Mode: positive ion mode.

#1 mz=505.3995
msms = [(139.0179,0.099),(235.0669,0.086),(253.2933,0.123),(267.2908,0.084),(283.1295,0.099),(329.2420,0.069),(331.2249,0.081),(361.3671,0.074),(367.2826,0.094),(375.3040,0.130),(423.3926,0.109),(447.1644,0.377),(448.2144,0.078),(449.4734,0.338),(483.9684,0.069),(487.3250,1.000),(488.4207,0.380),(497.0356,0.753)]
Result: Tentative composition C30H53N2O4+. A better scan would help confirm this. Much of the strong signal is not assigned to this ion. It comes off at 1082 s.

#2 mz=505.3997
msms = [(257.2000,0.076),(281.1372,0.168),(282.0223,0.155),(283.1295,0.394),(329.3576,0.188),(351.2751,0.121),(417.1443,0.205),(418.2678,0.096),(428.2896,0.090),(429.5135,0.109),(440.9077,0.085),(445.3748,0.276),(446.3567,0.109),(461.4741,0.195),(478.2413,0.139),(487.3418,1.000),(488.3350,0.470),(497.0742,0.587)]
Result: Tentative composition C30H53N2O4+. A better scan would help confirm this. It comes off at 1110 s.

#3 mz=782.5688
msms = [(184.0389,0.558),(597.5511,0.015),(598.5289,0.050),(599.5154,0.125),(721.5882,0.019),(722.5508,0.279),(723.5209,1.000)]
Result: Likely the lipid PC 36:4 (C44H81NO8P, [M]+). A better scan would help confirm this. It comes off at 1127 s.
Peak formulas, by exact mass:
723.5209 = C41H74NO7P+•
722.5508 = C42H77NO6P+
599.5154 = C36H72O4P+
184.0389 = C11H6NO2+

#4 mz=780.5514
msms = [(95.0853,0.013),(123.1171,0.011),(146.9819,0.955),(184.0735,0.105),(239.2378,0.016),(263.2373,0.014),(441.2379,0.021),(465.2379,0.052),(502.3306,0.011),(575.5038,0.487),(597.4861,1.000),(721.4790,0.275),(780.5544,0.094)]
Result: Ion C42H80NNaO8P+, likely [M+Na]+ of C42H80NO8P; structure open. Class: Glycerophospholipids. It comes off at 1139 s.
Peak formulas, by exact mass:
780.5544 = precursor
721.4790 = C39H71NaO8P+
465.2379 = C23H39NaO6P+
146.9819 = C2H5NaO4P+

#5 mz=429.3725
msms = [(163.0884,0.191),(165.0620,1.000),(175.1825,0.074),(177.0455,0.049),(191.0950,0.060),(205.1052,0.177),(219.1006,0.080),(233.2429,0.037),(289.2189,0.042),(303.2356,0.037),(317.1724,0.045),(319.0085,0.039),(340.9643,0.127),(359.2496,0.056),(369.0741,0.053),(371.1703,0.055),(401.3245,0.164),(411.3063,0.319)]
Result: Composition C29H49O2+; not identified further. A better scan would help confirm this. Much of the strong signal is not assigned to this ion. It comes off at 1140 s.

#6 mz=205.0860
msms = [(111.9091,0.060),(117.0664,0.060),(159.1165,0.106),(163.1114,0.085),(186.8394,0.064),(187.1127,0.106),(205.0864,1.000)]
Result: Composition C12H13O3+; not identified further. A better scan would help confirm this. It comes off at 1149 s.

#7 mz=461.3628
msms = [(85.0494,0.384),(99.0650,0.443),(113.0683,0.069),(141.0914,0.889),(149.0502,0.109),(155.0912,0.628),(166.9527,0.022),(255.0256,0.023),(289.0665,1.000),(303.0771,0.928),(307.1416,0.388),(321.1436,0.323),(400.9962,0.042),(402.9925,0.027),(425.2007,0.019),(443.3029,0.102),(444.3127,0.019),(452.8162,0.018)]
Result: Composition C29H49O4+; not identified further. A better scan would help confirm this. Much of the strong signal is not assigned to this ion. It comes off at 1161 s.

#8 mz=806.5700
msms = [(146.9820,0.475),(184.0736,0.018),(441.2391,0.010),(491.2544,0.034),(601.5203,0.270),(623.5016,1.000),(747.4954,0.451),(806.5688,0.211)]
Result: Likely the lipid PC 36:3 (C44H82NO8P, [M+Na]+). It comes off at 1163 s.
Peak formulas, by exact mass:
806.5688 = precursor
747.4954 = C41H73NaO8P+
601.5203 = C39H69O4+
146.9820 = C2H5NaO4P+

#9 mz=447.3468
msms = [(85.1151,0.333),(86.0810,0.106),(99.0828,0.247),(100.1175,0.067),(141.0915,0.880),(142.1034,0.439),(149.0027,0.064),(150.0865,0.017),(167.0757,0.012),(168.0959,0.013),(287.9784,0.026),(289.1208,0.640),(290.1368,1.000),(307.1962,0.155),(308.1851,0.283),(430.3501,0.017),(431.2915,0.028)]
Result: Tentative composition C28H47O4+. Much of the strong signal is not assigned to this ion. It comes off at 1177 s.

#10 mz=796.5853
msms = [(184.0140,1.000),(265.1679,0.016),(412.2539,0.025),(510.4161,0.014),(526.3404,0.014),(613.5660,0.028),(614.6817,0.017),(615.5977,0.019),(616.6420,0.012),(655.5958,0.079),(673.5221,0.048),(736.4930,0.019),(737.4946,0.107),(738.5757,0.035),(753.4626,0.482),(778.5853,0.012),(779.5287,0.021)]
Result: Tentative composition C45H83NO8P+. It comes off at 1179 s.

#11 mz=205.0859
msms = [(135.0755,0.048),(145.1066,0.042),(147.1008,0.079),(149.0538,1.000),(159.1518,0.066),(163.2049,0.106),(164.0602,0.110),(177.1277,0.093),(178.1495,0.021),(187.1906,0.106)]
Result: Tentative composition C12H13O3+. A better scan would help confirm this. Much of the strong signal is not assigned to this ion. It comes off at 1181 s.

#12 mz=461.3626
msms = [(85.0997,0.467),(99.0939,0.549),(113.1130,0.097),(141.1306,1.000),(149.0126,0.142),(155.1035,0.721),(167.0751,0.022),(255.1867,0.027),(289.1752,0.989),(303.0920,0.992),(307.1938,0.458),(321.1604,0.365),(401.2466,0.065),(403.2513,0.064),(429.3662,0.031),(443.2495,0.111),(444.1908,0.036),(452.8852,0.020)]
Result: Tentative composition C29H49O4+. A better scan would help confirm this. Much of the strong signal is not assigned to this ion. It comes off at 1183 s.

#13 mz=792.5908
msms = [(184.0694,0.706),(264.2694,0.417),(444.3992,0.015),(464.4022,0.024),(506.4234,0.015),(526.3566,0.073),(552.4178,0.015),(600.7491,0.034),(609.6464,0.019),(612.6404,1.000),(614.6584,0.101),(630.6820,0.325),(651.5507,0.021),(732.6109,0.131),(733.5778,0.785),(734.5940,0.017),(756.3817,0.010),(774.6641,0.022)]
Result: Tentative composition C46H83NO7P+. It comes off at 1186 s.

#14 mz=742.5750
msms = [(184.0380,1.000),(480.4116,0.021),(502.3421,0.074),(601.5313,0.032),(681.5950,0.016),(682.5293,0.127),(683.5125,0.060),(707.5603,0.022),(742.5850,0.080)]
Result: Ion C42H81NO7P+, likely [M+H]+ of C42H80NO7P; structure open. A better scan would help confirm this. It comes off at 1190 s.
Peak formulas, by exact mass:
682.5293 = C40H75O6P+•
184.0380 = C4H11NO5P+

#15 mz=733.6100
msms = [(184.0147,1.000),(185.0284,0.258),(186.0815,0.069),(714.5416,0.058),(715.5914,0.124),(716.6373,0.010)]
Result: Tentative composition C42H86O7P+. A better scan would help confirm this. It comes off at 1221 s.

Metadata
Mass spectrometer: LTQ Velos ETD
Run details: run type: pooled QC; method: lipidomics LC-MS/MS positive mode
Dataset: Undiagnosed Disease Network Study Results, CSF lipidomics and metabolomics
Accession: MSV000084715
